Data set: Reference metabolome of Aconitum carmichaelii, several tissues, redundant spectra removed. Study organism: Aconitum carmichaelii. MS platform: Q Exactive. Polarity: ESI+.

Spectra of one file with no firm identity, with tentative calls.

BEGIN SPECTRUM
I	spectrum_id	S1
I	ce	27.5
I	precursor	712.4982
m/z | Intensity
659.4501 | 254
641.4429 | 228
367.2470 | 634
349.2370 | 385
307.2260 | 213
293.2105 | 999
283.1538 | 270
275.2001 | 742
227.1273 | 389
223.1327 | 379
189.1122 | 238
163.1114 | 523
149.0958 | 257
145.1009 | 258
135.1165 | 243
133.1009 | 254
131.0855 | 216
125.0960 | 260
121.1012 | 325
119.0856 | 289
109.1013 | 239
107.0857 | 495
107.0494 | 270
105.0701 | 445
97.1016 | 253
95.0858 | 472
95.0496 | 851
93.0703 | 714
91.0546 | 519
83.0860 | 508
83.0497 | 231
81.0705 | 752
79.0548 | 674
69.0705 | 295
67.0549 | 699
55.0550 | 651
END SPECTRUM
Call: Best ion formula, uncertain: C39H70NO10+.

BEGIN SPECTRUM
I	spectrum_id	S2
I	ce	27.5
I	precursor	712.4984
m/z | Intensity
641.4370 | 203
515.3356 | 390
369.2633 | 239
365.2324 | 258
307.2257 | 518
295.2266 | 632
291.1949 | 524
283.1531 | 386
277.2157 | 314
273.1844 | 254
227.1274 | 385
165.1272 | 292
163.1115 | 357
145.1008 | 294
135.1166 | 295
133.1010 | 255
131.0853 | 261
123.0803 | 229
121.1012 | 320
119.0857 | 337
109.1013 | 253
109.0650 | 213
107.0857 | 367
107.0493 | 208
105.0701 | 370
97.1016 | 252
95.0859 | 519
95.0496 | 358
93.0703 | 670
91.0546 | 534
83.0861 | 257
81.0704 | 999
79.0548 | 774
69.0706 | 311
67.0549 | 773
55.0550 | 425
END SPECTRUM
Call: Best ion formula, uncertain: C39H70NO10+.

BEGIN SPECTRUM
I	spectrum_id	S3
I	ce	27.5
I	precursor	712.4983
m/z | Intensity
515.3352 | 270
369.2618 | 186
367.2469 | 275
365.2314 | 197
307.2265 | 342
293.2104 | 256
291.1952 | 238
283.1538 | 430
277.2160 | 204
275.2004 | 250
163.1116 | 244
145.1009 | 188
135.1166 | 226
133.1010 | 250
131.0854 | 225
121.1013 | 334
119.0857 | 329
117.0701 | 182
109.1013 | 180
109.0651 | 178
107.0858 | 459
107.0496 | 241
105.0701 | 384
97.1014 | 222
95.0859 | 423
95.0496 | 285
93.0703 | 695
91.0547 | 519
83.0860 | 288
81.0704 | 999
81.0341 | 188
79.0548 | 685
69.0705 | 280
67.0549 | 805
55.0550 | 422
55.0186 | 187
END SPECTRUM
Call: Best ion formula, uncertain: C39H70NO10+.

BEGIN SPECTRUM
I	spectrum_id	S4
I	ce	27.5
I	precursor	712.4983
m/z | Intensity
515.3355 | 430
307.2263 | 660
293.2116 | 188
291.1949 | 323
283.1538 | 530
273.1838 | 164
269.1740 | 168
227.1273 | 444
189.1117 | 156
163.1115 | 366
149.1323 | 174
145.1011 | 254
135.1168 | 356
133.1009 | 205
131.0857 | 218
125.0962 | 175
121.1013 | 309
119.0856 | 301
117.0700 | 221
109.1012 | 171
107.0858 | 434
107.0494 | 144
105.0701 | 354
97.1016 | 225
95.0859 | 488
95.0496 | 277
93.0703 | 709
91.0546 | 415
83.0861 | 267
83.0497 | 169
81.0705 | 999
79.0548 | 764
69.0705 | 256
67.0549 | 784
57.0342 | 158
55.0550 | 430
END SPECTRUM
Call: Best ion formula, uncertain: C39H70NO10+.

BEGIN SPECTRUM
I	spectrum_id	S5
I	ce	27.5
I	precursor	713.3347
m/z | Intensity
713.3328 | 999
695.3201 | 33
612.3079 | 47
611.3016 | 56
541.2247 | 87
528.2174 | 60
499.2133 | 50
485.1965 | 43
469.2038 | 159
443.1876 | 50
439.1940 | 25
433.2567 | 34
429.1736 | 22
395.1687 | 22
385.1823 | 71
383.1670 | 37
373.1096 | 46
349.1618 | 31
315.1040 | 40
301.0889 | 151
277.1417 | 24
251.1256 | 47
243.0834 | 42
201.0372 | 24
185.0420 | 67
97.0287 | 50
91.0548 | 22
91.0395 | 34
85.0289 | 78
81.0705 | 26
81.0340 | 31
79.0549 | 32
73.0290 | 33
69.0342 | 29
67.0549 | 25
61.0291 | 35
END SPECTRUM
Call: Best ion formula, uncertain: C33H54NaO15+.

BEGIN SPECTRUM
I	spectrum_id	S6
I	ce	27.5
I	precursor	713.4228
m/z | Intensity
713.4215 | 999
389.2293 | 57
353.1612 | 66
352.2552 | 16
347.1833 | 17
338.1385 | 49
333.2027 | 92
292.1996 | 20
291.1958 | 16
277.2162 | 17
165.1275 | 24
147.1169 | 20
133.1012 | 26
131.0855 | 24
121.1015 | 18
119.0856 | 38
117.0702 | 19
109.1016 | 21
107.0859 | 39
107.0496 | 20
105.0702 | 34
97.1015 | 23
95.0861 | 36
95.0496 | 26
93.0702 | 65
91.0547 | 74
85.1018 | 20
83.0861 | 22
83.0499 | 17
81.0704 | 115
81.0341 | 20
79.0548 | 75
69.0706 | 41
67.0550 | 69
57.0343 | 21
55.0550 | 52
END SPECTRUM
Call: Small ions: 91.0547 C7H7+, 81.0704 C6H9+, 79.0548 C6H7+. Candidate ion formulas, none certain: C39H62NaO10+ (90% of fragment height). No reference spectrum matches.

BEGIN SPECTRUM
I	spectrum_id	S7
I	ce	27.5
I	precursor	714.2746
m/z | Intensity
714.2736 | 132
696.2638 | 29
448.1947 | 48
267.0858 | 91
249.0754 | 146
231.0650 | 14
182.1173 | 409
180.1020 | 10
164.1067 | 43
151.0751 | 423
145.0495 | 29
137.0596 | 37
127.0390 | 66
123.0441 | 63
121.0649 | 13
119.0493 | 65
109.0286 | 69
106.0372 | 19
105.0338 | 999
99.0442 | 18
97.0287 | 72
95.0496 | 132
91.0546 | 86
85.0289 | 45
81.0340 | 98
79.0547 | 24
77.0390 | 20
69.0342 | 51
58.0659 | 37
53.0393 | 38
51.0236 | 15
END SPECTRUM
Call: Best ion formula, uncertain: C36H44NO14+.

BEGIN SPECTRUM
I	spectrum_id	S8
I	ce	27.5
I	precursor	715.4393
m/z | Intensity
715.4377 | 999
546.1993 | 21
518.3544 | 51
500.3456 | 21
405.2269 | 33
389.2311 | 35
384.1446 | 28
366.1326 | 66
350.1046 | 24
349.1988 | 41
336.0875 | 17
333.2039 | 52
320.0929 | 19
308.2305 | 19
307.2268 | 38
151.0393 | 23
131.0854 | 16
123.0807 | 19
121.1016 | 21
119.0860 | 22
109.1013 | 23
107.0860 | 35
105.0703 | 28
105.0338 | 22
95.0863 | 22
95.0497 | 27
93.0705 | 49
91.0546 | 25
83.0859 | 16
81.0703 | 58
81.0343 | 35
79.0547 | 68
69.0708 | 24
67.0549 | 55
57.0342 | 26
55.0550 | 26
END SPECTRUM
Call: Small ions: 81.0703 C6H9+, 79.0547 C6H7+, 67.0549 C5H7+. No confident formula. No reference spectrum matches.
